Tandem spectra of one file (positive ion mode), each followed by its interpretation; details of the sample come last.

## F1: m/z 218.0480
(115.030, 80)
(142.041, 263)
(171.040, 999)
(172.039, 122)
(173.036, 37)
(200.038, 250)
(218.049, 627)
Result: Neutral losses: H2O to 200.038. No formula scored well. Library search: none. Elutes at 3.4 min.

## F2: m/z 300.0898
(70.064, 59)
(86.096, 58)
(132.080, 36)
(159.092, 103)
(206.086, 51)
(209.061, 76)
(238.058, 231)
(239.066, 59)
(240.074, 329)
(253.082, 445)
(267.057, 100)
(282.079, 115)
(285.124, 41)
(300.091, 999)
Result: Neutral losses: H2O to 282.079. Fragments with one fitting formula: 132.080 C9H10N+. No formula scored well. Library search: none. Elutes at 3.7 min.

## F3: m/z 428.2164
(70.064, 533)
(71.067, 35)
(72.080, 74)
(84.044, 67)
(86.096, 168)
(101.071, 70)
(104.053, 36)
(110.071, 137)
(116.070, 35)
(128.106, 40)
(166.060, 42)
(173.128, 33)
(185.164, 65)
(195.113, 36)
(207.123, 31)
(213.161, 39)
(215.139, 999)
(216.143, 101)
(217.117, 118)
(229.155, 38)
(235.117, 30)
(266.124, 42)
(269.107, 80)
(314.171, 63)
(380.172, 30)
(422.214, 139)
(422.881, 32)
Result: Fragments with one fitting formula: 110.071 C5H8N3+, 101.071 C4H9N2O+, 84.044 C4H6NO+, 72.080 C4H10N+. No formula scored well. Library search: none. Elutes at 3.8 min.

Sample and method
Organism or sample type: Burkholderia cenocepacia
Acquired on: impact II
Genotype: wild type
Strain: J2315
Method: positive mode, impact II
Extract: C18 SPE
Medium: M9 minimal medium
Dataset: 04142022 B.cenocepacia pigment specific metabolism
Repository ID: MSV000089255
